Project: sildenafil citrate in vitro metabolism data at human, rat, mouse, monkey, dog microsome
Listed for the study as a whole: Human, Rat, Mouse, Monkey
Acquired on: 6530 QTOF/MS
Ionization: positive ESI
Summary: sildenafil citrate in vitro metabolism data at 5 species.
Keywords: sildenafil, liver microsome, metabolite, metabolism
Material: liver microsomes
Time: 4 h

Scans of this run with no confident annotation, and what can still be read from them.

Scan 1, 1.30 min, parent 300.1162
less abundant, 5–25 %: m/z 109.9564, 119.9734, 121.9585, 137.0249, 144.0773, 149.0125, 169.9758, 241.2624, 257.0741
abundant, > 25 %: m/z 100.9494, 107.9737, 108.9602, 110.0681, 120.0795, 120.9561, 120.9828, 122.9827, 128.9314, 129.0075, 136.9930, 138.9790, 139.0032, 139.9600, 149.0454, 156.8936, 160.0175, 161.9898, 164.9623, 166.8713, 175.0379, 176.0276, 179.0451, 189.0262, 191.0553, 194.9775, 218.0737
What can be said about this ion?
By mass alone: 149.0454 C5H9O5+, 144.0773 C5H10N3O2+.

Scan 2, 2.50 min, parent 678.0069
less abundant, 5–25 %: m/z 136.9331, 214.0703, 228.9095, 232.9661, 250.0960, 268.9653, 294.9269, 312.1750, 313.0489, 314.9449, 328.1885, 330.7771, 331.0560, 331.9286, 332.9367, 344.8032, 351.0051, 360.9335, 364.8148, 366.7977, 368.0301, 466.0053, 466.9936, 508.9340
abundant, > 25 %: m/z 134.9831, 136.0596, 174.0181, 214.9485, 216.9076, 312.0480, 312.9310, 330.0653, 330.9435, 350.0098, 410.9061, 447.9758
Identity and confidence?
Tentative composition C15H24KN5O17P3+. Estimated probability 0.68.
Fragment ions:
508.9340: C12H13KN2O12P3+
410.9061: C5H11KO13P3+

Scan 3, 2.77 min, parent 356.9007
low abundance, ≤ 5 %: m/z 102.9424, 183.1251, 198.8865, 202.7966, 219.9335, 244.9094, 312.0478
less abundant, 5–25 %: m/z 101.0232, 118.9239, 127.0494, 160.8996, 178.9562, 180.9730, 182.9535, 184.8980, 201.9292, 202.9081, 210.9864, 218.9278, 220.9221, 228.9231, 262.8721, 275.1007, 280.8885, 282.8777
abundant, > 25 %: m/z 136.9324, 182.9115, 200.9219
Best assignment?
Likely inorganic or metal-containing ion. Estimated probability 0.65.

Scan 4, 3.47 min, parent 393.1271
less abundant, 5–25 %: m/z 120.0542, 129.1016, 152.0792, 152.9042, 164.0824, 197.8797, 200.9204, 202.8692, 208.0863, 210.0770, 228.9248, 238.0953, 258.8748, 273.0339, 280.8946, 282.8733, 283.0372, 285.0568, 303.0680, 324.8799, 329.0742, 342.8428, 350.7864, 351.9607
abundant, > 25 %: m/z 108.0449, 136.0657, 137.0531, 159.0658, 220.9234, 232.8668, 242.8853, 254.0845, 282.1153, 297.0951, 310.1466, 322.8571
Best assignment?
By mass alone: 159.0658 C7H11O4+, 108.0449 C6H6NO+.

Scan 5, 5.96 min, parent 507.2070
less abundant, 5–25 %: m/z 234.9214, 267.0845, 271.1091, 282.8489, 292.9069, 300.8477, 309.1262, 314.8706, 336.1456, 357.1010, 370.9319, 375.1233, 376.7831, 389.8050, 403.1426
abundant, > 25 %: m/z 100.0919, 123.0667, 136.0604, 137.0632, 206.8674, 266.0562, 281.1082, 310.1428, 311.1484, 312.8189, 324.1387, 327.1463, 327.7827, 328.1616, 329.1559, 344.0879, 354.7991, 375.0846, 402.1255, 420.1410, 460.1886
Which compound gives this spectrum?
By mass alone: 123.0667 C5H7N4+.

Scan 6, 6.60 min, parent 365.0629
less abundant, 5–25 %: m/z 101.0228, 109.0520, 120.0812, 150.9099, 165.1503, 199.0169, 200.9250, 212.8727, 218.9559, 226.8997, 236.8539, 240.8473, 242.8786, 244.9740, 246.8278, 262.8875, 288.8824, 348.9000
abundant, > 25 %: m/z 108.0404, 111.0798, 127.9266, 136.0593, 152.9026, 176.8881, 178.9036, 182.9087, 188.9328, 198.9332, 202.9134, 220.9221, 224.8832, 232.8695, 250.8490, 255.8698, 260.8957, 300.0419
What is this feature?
Likely inorganic or metal-containing ion. Estimated probability 0.65.

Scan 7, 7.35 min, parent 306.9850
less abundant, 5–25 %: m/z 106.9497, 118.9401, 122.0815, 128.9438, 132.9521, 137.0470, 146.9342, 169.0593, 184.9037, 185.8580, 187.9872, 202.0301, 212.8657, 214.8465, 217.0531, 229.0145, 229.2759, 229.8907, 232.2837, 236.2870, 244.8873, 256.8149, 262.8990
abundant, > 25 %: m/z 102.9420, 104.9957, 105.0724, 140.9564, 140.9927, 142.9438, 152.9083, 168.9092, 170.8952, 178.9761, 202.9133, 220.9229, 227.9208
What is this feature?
Likely inorganic or metal-containing ion. Estimated probability 0.65.

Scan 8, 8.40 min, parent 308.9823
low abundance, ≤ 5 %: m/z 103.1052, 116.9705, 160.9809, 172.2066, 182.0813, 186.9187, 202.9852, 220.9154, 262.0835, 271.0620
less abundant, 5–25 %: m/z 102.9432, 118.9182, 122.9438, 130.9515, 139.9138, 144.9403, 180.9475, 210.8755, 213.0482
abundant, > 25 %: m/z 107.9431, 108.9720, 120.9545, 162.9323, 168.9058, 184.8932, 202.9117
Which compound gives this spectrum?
Likely inorganic or metal-containing ion. Estimated probability 0.65.

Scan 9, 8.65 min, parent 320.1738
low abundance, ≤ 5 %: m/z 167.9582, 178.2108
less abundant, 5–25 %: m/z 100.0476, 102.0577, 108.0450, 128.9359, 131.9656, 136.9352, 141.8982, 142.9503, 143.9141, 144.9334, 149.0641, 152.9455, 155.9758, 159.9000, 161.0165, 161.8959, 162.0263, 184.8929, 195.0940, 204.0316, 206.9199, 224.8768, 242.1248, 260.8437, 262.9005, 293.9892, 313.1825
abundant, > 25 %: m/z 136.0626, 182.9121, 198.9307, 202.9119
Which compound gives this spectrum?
By mass alone: 136.0626 C5H6N5+, 108.0450 C6H6NO+. Possible markers: 136.0626 (protonated adenine).

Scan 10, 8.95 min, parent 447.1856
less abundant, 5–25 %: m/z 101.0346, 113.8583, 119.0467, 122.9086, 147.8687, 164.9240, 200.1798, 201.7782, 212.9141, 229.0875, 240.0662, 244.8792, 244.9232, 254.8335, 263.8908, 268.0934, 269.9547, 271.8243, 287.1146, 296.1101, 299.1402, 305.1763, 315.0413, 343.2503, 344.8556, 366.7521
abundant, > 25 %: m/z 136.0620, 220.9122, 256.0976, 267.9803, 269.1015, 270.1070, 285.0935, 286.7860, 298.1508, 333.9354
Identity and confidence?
By mass alone: 136.0620 C5H6N5+, 101.0346 C3H5N2O2+. Possible markers: 136.0620 (protonated adenine).

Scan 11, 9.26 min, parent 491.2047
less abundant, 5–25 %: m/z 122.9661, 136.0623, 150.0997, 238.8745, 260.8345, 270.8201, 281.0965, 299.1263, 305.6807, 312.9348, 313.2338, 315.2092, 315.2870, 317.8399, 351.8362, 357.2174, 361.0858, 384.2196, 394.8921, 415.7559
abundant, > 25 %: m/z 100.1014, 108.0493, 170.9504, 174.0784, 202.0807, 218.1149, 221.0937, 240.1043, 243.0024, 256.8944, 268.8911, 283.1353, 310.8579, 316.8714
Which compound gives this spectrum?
By mass alone: 174.0784 C8H8N5+, 136.0623 C5H6N5+. Possible markers: 136.0623 (protonated adenine).

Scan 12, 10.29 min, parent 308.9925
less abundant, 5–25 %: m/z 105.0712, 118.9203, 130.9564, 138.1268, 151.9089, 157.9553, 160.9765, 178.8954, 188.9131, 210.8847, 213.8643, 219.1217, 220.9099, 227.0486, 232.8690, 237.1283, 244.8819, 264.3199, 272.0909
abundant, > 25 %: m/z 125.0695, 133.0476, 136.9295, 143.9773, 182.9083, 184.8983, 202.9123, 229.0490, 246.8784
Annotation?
Likely inorganic or metal-containing ion. Estimated probability 0.65.

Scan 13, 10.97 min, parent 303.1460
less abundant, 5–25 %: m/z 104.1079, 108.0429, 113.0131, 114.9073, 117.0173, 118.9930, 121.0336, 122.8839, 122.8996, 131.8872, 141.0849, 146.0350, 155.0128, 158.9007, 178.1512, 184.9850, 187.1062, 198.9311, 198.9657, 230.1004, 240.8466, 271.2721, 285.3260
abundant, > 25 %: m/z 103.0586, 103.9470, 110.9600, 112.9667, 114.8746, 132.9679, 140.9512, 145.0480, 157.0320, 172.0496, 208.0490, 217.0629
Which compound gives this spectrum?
By mass alone: 146.0350 C7H4N3O+, 104.1079 C5H14NO+. Possible markers: 104.1079 (choline).

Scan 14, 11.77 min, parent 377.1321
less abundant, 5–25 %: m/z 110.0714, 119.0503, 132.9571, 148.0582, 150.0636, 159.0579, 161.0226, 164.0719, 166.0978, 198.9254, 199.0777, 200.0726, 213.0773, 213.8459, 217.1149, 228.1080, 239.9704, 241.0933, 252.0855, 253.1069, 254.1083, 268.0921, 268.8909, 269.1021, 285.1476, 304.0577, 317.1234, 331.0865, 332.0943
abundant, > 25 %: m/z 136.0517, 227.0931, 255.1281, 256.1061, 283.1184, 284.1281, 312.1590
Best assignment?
By mass alone: 166.0978 C8H12N3O+, 110.0714 C5H8N3+.

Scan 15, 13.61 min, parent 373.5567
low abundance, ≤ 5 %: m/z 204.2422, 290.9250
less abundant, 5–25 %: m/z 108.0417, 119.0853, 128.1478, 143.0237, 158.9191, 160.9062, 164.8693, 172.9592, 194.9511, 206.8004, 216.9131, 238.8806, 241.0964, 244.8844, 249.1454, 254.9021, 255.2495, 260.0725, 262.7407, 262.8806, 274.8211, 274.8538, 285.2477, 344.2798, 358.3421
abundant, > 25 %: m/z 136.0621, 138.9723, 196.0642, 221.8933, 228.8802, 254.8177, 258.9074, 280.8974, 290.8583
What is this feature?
Likely inorganic or metal-containing ion. Estimated probability 0.65.
